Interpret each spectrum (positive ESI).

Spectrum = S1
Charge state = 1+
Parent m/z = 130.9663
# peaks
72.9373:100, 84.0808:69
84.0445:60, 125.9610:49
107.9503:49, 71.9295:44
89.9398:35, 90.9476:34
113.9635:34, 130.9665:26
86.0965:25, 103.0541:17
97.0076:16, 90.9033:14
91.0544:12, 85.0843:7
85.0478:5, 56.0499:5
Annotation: Likely inorganic or metal-containing ion. tR 0.9 min.

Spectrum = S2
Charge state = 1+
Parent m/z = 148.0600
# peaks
84.0444:100 C4H6NO+ (loss of CH2O2 + H2O), 140.0814:48
113.0582:47, 84.0808:34
102.0550:33 C4H8NO2+ (loss of CH2O2), 130.9665:12
130.0498:11 C5H8NO3+ (loss of H2O), 125.9608:10
91.0543:9, 103.0543:8
119.0855:7, 98.0346:7
89.9402:7, 93.0701:7
65.0391:7, 121.0644:6
119.0686:6, 120.0807:5
Annotation: Ion C5H10NO4+, likely [M+H]+ of C5H9NO4; structure open. tR 0.9 min.
Structure candidates for C5H9NO4 [M+H]+, most likely first: glutamic acid, NC(CCC(=O)O)C(=O)O 0.33; threo-beta-Methylaspartic acid, CC(C(=O)O)C(N)C(=O)O 0.07; other 0.60

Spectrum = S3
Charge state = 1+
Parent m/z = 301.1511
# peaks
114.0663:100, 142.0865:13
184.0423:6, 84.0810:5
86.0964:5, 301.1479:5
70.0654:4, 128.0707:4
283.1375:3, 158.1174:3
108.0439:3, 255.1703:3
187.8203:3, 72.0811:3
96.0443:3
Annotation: Small ions: 142.0865 C7H12NO2+, 114.0663 C4H8N3O+, 86.0964 C5H12N+, 84.0810 C5H10N+. Candidate ion formulas, none certain: C12H21N4O5+ (79% of fragment height). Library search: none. tR 1.0 min.

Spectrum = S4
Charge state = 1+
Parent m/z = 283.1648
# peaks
283.1649:100 precursor, 183.1128:17 C9H15N2O2+ (loss of C5H8O2)
83.0605:15 C4H7N2+, 166.0498:9 C8H8NO3+ (loss of C6H15NO)
101.0598:7 C5H9O2+ (loss of C9H14N2O2), 55.0547:4 C4H7+
84.0814:1 C5H10N+ (loss of C9H13NO4), 154.0855:1 C8H12NO2+ (loss of C6H11NO2)
134.8470:1, 109.0277:1 C6H5O2+ (loss of C8H18N2O2)
58.9515:1, 52.9166:1
Annotation: Best ion formula, uncertain: C14H23N2O4+. tR 1.0 min.
Structure candidates for C14H23N2O4 [M]+, most likely first: Cc1n(CCCCC(=O)O)cc[n+]1CCCCC(=O)O (in silico) 0.16; other 0.84

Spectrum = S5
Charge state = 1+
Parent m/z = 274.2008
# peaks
274.2010:100 precursor, 256.1903:27 C14H26NO3+ (loss of H2O)
264.0170:10, 84.9598:9
196.1699:6 C12H22NO+ (loss of C2H6O3), 70.0652:5 C4H8N+
194.1902:4 C13H24N+ (loss of CH4O4), 257.1928:3
214.1815:3, 89.9333:2
94.9782:2, 91.8980:2
56.0499:2 C3H6N+
Annotation: Best ion formula, uncertain: C14H28NO4+. tR 1.0 min.
Structure candidates for C14H27NO4 [M+H]+, most likely first: CC1NC(CCCCCC(O)CC(=O)O)CCC1O (in silico) 0.10; other 0.90

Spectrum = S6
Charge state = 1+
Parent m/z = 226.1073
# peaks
226.1059:100 precursor, 126.0549:44 C6H8NO2+ (loss of C5H8O2)
208.1081:31, 101.0596:19 C5H9O2+ (loss of C6H7NO2)
180.0654:18 C9H10NO3+ (loss of C2H6O), 70.0654:12 C4H8N+ (loss of C7H8O4)
55.0547:10 C4H7+ (loss of C7H9NO4), 140.0452:7
136.0751:7 C8H10NO+ (loss of C3H6O3), 207.1128:6
137.0083:6, 131.8832:5
86.0963:5 C5H12N+ (loss of C6H4O4), 139.0391:5 C7H7O3+ (loss of C4H9NO)
53.9725:4
Annotation: Best ion formula, uncertain: C11H16NO4+. tR 1.1 min.

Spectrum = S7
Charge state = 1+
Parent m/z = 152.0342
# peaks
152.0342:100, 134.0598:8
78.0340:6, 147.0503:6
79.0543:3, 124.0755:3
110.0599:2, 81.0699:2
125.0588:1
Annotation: Composition C7H6NO3+; not identified further. A better scan would help confirm this. tR 1.1 min.

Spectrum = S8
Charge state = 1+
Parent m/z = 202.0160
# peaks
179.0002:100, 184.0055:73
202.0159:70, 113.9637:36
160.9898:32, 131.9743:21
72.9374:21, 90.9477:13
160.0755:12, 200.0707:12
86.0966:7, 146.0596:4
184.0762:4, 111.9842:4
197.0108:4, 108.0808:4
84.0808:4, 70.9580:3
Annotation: Likely iron adduct ion: FeC6H12NO3+. tR 1.1 min.

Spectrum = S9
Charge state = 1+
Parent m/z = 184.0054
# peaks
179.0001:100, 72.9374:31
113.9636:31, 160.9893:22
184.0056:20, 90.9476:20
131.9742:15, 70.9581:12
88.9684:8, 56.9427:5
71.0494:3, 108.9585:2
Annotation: Likely inorganic or metal-containing ion. tR 1.1 min.

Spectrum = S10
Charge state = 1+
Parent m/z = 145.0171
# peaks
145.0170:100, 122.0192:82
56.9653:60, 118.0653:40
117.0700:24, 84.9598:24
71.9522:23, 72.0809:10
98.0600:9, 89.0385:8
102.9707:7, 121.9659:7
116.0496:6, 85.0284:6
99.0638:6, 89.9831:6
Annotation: No confident formula. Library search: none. tR 1.1 min.

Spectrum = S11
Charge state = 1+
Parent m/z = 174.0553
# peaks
146.0600:100 C9H8NO+ (loss of CO), 174.0551:63 precursor
71.0493:18, 75.0266:15
128.0163:9, 169.0449:8
147.0630:4, 86.0061:3
70.0655:3, 74.0604:2
91.0542:2, 132.0115:2
Annotation: [M+H]+ of C10H7NO2; best candidate, uncertain: 2-quinolinecarboxylic acid, O=C(O)c1ccc2ccccc2n1. tR 1.2 min.
Structure candidates for C10H7NO2 [M+H]+, most likely first: 2-quinolinecarboxylic acid, O=C(O)c1ccc2ccccc2n1 0.61; other 0.39

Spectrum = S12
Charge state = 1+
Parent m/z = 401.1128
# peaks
303.1362:100 C13H23N2O4S+ (loss of H3PO4), 159.0589:24 C6H11N2OS+
184.0968:10 C9H14NO3+, 175.0533:7 C6H11N2O2S+
142.0868:7 C7H12NO2+, 176.0944:6
375.0468:6, 248.8855:6
265.9894:6, 70.0652:5 C4H8N+
51.9611:4
Annotation: [M+H]+ of C13H25N2O8PS; best candidate, uncertain: S-acetylphosphopantotheine, CC(=O)SCCNC(=O)CCNC(=O)C(O)C(C)(C)COP(=O)(O)O. tR 1.2 min.
Structure candidates for C13H25N2O8PS [M+H]+, most likely first: S-acetylphosphopantotheine, CC(=O)SCCNC(=O)CCNC(=O)C(O)C(C)(C)COP(=O)(O)O 0.64; other 0.36

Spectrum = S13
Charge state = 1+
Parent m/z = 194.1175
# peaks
194.1175:100 precursor, 135.0441:58 C8H7O2+ (loss of C3H9N)
58.0657:18 C3H8N+ (loss of C8H8O2)
Annotation: [M]+ of C11H16NO2; best candidate, uncertain: (4-carboxyphenyl)methyl-trimethylazanium, C[N+](C)(C)Cc1ccc(C(=O)O)cc1. tR 1.3 min.
Structure candidates for C11H16NO2 [M]+, most likely first: (4-carboxyphenyl)methyl-trimethylazanium, C[N+](C)(C)Cc1ccc(C(=O)O)cc1 0.58; (3-carboxyphenyl)methyl-trimethylazanium, C[N+](C)(C)Cc1cccc(C(=O)O)c1 0.06; other 0.36

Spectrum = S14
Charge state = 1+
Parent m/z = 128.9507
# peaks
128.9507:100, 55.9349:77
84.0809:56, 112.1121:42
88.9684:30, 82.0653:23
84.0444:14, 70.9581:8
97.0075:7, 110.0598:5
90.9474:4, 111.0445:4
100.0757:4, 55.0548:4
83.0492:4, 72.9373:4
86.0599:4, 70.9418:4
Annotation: Likely inorganic or metal-containing ion. tR 1.3 min.

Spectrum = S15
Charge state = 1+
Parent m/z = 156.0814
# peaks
156.0810:100 precursor, 129.0699:43 C10H9+ (loss of HCN)
110.0715:41, 95.0603:4
138.0550:4, 148.9406:3
Annotation: Best ion formula, uncertain: C11H10N+. A better scan would help confirm this. tR 1.4 min.

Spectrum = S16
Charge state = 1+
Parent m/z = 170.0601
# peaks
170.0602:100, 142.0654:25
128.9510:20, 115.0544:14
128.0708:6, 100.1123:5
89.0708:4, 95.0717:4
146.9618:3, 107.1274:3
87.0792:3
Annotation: Tentatively Indoleacrylic acid, O=C(O)C=Cc1c[nH]c2ccccc12 or a related isomer (C11H9NO2, [M+H-H2O]+). tR 1.5 min.

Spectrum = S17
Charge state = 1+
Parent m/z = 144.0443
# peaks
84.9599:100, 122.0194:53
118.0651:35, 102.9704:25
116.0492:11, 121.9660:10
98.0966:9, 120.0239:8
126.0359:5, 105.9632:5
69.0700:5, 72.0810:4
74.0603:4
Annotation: Best ion formula, uncertain: C9H6NO+. A better scan would help confirm this. Some main peaks are unassigned, so the spectrum may be mixed. tR 1.5 min.

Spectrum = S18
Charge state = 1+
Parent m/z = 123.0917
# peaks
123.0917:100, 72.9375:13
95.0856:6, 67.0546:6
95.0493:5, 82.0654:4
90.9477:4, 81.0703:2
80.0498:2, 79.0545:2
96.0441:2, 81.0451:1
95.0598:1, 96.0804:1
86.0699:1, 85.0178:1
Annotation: Composition C7H11N2+; not identified further. tR 1.6 min.

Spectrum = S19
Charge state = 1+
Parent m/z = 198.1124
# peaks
198.1124:100 precursor, 124.0757:83 C7H10NO+ (loss of C3H6O2)
95.0493:31 C6H7O+ (loss of C4H9NO2), 166.0863:10 C9H12NO2+ (loss of CH4O)
67.0546:9 C5H7+ (loss of C5H9NO3), 171.0368:5
100.9330:5, 93.0403:5
Annotation: Ion C10H16NO3+, likely [M+H]+ of C10H15NO3; structure open. tR 1.6 min.

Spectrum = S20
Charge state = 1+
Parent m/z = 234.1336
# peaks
104.0707:100 C4H10NO2+ (loss of C6H10O3), 216.1235:12 C10H18NO4+ (loss of H2O)
234.1335:10 precursor, 202.1074:9 C9H16NO4+ (loss of CH4O)
88.0394:8 C3H6NO2+ (loss of C7H14O3), 184.0969:8 C9H14NO3+ (loss of CH6O2)
124.0759:6 C7H10NO+ (loss of C3H10O4), 72.0447:6 C3H6NO+ (loss of C7H14O4)
90.0550:6 C3H8NO2+ (loss of C7H12O3), 130.0499:5 C5H8NO3+ (loss of C5H12O2)
85.0650:5 C5H9O+ (loss of C5H11NO4), 116.0343:4 C4H6NO3+ (loss of C6H14O2)
103.0755:4 C5H11O2+ (loss of C5H9NO3), 198.1127:4
87.0442:3, 142.0862:2
95.0494:2, 59.0496:2
Annotation: [M+H]+ of C10H19NO5; best candidate, uncertain: Methyl pantothenate, COC(=O)CCNC(=O)C(O)C(C)(C)CO. tR 1.6 min.
Structure candidates for C10H19NO5 [M+H]+, most likely first: Methyl pantothenate, COC(=O)CCNC(=O)C(O)C(C)(C)CO 0.65; other 0.35

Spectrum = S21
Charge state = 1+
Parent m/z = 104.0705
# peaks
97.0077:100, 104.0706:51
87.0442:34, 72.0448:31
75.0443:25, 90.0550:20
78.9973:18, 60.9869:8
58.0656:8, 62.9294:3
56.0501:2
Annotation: Composition C4H10NO2+; not identified further. Possibly formed in the source. tR 1.6 min.

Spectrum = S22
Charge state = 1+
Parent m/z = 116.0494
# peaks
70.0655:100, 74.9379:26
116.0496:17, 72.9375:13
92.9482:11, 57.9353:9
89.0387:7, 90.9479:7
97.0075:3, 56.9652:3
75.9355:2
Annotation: Composition C8H6N+; not identified further. Possibly formed in the source. Some main peaks are unassigned, so the spectrum may be mixed. tR 1.7 min.

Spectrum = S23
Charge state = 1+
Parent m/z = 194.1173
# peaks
194.1175:100 precursor, 135.0441:64 C8H7O2+ (loss of C3H9N)
58.0656:16 C3H8N+ (loss of C8H8O2), 123.0917:7
107.0490:2, 108.0445:2
65.0399:2, 160.1975:2
50.9366:1
Annotation: [M]+ of C11H16NO2; best candidate, uncertain: (4-carboxyphenyl)methyl-trimethylazanium, C[N+](C)(C)Cc1ccc(C(=O)O)cc1. tR 1.8 min.
Structure candidates for C11H16NO2 [M]+, most likely first: (4-carboxyphenyl)methyl-trimethylazanium, C[N+](C)(C)Cc1ccc(C(=O)O)cc1 0.57; (3-carboxyphenyl)methyl-trimethylazanium, C[N+](C)(C)Cc1cccc(C(=O)O)c1 0.06; other 0.37

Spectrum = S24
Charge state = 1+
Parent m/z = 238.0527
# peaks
238.0533:100 precursor, 192.0479:36 C10H10NOS+ (loss of CH2O2)
150.0370:11 C8H8NS+ (loss of C3H4O3), 210.0596:7
69.8992:5
Annotation: Ion C11H12NO3S+, likely [M+H]+ of C11H11NO3S; structure open. tR 1.8 min.
Structure candidates for C11H11NO3S [M+H]+, most likely first: 2-(7-methyl-3-oxo-4H-1,4-benzothiazin-2-yl)acetic acid, Cc1ccc2c(c1)SC(CC(=O)O)C(=O)N2 0.15; 3-(1,3-benzothiazol-2-yl)-2-methoxypropanoic acid, COC(Cc1nc2ccccc2s1)C(=O)O 0.08; 2-(6-methyl-3-oxo-4H-1,4-benzothiazin-2-yl)acetic acid, Cc1ccc2c(c1)NC(=O)C(CC(=O)O)S2 0.03; other 0.74

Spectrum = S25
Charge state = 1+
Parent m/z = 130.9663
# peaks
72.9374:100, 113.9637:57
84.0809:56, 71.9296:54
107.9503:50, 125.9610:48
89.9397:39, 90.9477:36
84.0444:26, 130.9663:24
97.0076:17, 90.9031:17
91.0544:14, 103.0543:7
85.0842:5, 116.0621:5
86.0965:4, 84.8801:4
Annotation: Likely inorganic or metal-containing ion. tR 1.8 min.

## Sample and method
Sample origin: Mus musculus
Instrument: Q Exactive
Study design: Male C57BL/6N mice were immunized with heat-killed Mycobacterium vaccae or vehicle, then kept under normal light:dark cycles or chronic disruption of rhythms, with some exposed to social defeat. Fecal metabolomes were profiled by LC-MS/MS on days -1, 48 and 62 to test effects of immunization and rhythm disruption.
Run details: time: day 48; setting: chronic disruption of rhythms; method: C18 reverse phase, positive mode, Q Exactive; material: feces; treatment: vehicle (borate-buffered saline); social defeat: SHC; strain: C57BL/6N; latitude and longitude as deposited: 40.10 N, 107.25 W
Study: ONR Primary - Stool
